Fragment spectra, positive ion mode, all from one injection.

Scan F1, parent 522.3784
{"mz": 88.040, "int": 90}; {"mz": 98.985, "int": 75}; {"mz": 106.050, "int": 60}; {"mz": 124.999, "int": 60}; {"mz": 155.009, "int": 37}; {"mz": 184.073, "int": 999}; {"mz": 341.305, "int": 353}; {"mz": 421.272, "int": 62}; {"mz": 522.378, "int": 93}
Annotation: Small ions: 106.050 C3H8NO3+, 88.040 C3H6NO2+. No confident formula. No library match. RT = 13.7 min

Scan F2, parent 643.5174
{"mz": 81.070, "int": 101} "C6H9+"; {"mz": 95.086, "int": 132} "C7H11+"; {"mz": 97.101, "int": 97} "C7H13+"; {"mz": 109.102, "int": 50} "C8H13+"; {"mz": 119.086, "int": 83} "C9H11+"; {"mz": 133.101, "int": 61} "C10H13+"; {"mz": 262.253, "int": 742} "C18H32N+"; {"mz": 280.264, "int": 301} "C18H34NO+"; {"mz": 500.483, "int": 289} "C34H62NO+ (loss of C2H10NO4P)"; {"mz": 518.493, "int": 999} "C34H64NO2+ (loss of C2H8NO3P)"; {"mz": 643.517, "int": 229} "C36H72N2O5P+ precursor"
Annotation: C36H72N2O5P+; most likely C36H71N2O5P as [M+H]+. No structure assigned. Estimated probability 0.73. RT = 13.9 min.
Ranked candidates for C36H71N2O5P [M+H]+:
CCCCCCCCCC=CCCC=CC(O)C(COP(=O)(O)CCN)NC(=O)CCCCCCCCCCCCCCC: 57%
other: 43%

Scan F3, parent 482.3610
{"mz": 71.073, "int": 16}; {"mz": 83.085, "int": 28}; {"mz": 86.097, "int": 307} "C5H12N+"; {"mz": 95.085, "int": 26}; {"mz": 104.107, "int": 999} "C5H14NO+"; {"mz": 125.000, "int": 259} "C2H6O4P+"; {"mz": 184.073, "int": 491}; {"mz": 308.295, "int": 72}; {"mz": 339.290, "int": 243} "C21H39O3+ (loss of C3H14NO3P)"; {"mz": 341.304, "int": 113} "C21H41O3+ (loss of C3H12NO3P)"; {"mz": 480.310, "int": 41}; {"mz": 482.360, "int": 539} "C24H53NO6P+ precursor"
Annotation: Likely the lipid LPC O-16:0 (C24H52NO6P, [M+H]+). Estimated probability 0.73. RT = 13.6 min

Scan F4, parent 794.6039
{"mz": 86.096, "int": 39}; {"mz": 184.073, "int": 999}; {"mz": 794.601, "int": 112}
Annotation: C46H85NO7P+; most likely C46H84NO7P as [M+H]+. No structure assigned. Estimated probability 0.79. RT = 13.6 min

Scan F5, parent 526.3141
{"mz": 71.085, "int": 49} "C5H11+"; {"mz": 81.070, "int": 49} "C6H9+"; {"mz": 85.101, "int": 93} "C6H13+"; {"mz": 88.039, "int": 350} "C3H6NO2+"; {"mz": 95.085, "int": 86} "C7H11+"; {"mz": 98.984, "int": 269} "H4O4P+"; {"mz": 106.050, "int": 236} "C3H8NO3+"; {"mz": 109.101, "int": 49} "C8H13+"; {"mz": 123.116, "int": 17}; {"mz": 155.010, "int": 159} "C3H8O5P+"; {"mz": 173.021, "int": 130} "C3H10O6P+"; {"mz": 236.149, "int": 114} "C10H22NO5+"; {"mz": 260.053, "int": 54} "C6H15NO8P+"; {"mz": 267.268, "int": 20}; {"mz": 285.278, "int": 17}; {"mz": 308.294, "int": 26}; {"mz": 341.304, "int": 999} "C21H41O3+ (loss of C3H8NO6P)"; {"mz": 354.300, "int": 122} "C21H40NO3+ (loss of C3H9O6P)"; {"mz": 421.270, "int": 200} "C21H42O6P+ (loss of C3H7NO3)"; {"mz": 508.301, "int": 106} "C24H47NO8P+ (loss of H2O)"; {"mz": 524.392, "int": 43}; {"mz": 526.312, "int": 123} "C24H49NO9P+ precursor"
Annotation: A weak lead: LPS 18:0, C24H48NO9P, [M+H]+. Estimated probability 0.68. RT = 13.6 min

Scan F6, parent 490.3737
{"mz": 86.096, "int": 48} "C5H12N+"; {"mz": 104.107, "int": 999} "C5H14NO+"; {"mz": 132.102, "int": 200} "C6H14NO2+"; {"mz": 490.372, "int": 359} "C26H52NO7+ precursor"
Annotation: Likely LDGCC 16:0, CCCCCCCCCCCCCCCC(=O)OCC(O)COC(OCC[N+](C)(C)C)C(=O)[O-] or a close isomer (C26H51NO7, [M+H]+). Estimated probability 0.84. RT = 13.3 min.
Ranked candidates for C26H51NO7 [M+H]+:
LDGCC 16:0, CCCCCCCCCCCCCCCC(=O)OCC(O)COC(OCC[N+](C)(C)C)C(=O)[O-]: 84%
other: 16%

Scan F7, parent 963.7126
{"mz": 104.107, "int": 685} "C5H14NO+"; {"mz": 105.110, "int": 38}; {"mz": 184.073, "int": 59}; {"mz": 482.360, "int": 999}; {"mz": 483.364, "int": 260}; {"mz": 496.378, "int": 11}; {"mz": 963.711, "int": 492} "C48H105N2O12P2+ precursor"
Annotation: Ion formula probably C48H105N2O12P2+. Class: Glycerophospholipids. Estimated probability 0.89. RT = 13.1 min

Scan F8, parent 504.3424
{"mz": 71.072, "int": 27}; {"mz": 86.096, "int": 301} "C5H12N+"; {"mz": 104.107, "int": 905} "C5H14NO+"; {"mz": 146.981, "int": 231} "C2H5NaO4P+"; {"mz": 445.268, "int": 330} "C21H43NaO6P+ (loss of C3H9N)"; {"mz": 504.341, "int": 999} "C24H52NNaO6P+ precursor"
Annotation: A weak lead: LPC O-16:0, C24H52NO6P, [M+Na]+. Estimated probability 0.64. RT = 13.3 min

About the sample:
Organism: Orbicella faveolata
MS platform: impact II
Preparation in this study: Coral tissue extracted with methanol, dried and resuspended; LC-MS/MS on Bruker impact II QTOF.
Time: Fall
Health: healthy (SCTLD absent)
Material: coral tissue extract
Setting: ECA
Title: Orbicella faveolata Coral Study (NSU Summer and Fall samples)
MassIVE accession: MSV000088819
